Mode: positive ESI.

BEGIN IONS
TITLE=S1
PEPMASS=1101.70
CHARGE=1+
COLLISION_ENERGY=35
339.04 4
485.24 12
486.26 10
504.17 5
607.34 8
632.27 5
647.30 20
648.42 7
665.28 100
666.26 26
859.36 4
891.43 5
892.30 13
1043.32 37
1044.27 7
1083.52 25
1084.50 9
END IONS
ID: [M+H]+ of C60H92N8O11; a weak lead is Aureobasidin A, CCC(C)C1NC(=O)C2CCCN2C(=O)C(Cc2ccccc2)N(C)C(=O)C(Cc2ccccc2)NC(=O)C(C(C)C)N(C)C(=O)C(C(C)CC)OC(=O)C(C(C)(C)O)N(C)C(=O)C(CC(C)C)NC(=O)C(C(C)C)N(C)C1=O or something close to it. A better scan would help confirm this. Estimated probability 0.52. Retention 2741 s.
Structure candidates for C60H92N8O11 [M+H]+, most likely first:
- Aureobasidin A, CCC(C)C1NC(=O)C2CCCN2C(=O)C(Cc2ccccc2)N(C)C(=O)C(Cc2ccccc2)NC(=O)C(C(C)C)N(C)C(=O)C(C(C)CC)OC(=O)C(C(C)(C)O)N(C)C(=O)C(CC(C)C)NC(=O)C(C(C)C)N(C)C1=O (0.52)
- none of these (0.48)

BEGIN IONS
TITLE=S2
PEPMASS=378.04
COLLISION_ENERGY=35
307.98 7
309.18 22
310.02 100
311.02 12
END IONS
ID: Reads as inorganic or metal-containing ion. A better scan would help confirm this. Estimated probability 0.78. Retention 2726 s.

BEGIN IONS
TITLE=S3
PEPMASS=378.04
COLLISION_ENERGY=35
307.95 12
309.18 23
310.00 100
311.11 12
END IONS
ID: Reads as inorganic or metal-containing ion. A better scan would help confirm this. Estimated probability 0.78. Retention 2744 s.

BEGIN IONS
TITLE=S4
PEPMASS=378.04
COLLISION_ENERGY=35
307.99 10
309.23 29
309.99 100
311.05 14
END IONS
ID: Reads as inorganic or metal-containing ion. A better scan would help confirm this. Estimated probability 0.78. Retention 2738 s.

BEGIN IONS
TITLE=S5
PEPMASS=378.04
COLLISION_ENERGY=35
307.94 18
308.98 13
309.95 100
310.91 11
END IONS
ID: Reads as inorganic or metal-containing ion. A better scan would help confirm this. Estimated probability 0.78. Retention 2739 s.

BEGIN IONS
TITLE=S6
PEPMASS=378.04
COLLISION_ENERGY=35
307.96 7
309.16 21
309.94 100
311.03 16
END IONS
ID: Reads as inorganic or metal-containing ion. A better scan would help confirm this. Estimated probability 0.78. Retention 2745 s.

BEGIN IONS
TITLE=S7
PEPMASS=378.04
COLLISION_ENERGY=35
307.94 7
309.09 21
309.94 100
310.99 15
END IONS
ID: Reads as inorganic or metal-containing ion. A better scan would help confirm this. Estimated probability 0.77. Retention 2724 s.

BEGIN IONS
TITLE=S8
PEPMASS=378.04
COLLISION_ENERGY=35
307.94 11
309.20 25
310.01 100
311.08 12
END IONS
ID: Reads as inorganic or metal-containing ion. A better scan would help confirm this. Estimated probability 0.78. Retention 2733 s.

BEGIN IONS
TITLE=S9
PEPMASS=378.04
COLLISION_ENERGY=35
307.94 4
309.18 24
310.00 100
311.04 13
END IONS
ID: Reads as inorganic or metal-containing ion. A better scan would help confirm this. Estimated probability 0.78. Retention 2742 s.

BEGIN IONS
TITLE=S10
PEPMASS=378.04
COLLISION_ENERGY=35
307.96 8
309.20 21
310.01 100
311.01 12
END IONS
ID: Reads as inorganic or metal-containing ion. A better scan would help confirm this. Estimated probability 0.78. Retention 2725 s.

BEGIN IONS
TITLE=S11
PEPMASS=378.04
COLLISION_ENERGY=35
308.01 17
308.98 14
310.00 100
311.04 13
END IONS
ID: Reads as inorganic or metal-containing ion. A better scan would help confirm this. Estimated probability 0.78. Retention 2735 s.

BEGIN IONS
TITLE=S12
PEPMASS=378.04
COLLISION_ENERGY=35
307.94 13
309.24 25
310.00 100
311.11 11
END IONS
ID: Reads as inorganic or metal-containing ion. A better scan would help confirm this. Estimated probability 0.78. Retention 2734 s.

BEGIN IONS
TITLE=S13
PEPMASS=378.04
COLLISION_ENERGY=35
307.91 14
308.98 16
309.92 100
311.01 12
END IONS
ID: Reads as inorganic or metal-containing ion. A better scan would help confirm this. Estimated probability 0.78. Retention 2730 s.

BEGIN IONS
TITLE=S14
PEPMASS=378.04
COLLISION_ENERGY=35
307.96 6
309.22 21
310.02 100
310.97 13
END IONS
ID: Reads as inorganic or metal-containing ion. A better scan would help confirm this. Estimated probability 0.78. Retention 2746 s.

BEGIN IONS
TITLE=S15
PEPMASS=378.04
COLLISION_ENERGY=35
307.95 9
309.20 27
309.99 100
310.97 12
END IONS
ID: Reads as inorganic or metal-containing ion. A better scan would help confirm this. Estimated probability 0.78. Retention 2744 s.

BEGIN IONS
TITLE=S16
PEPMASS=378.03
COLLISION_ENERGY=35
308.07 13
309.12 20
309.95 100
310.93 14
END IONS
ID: Reads as inorganic or metal-containing ion. A better scan would help confirm this. Estimated probability 0.78. Retention 2743 s.

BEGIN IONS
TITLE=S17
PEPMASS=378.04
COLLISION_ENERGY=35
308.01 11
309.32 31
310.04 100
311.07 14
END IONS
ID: Reads as inorganic or metal-containing ion. A better scan would help confirm this. Estimated probability 0.78. Retention 2727 s.

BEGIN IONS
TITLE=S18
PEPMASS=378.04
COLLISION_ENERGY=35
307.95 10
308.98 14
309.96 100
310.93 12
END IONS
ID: Reads as inorganic or metal-containing ion. A better scan would help confirm this. Estimated probability 0.78. Retention 2729 s.

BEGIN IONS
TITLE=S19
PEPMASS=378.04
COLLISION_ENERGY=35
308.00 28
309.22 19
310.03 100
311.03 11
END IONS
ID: Reads as inorganic or metal-containing ion. A better scan would help confirm this. Estimated probability 0.78. Retention 2740 s.

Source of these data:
MS platform: LTQ-FT (Thermo Fisher Scientific)
This injection: blank or medium control
Title: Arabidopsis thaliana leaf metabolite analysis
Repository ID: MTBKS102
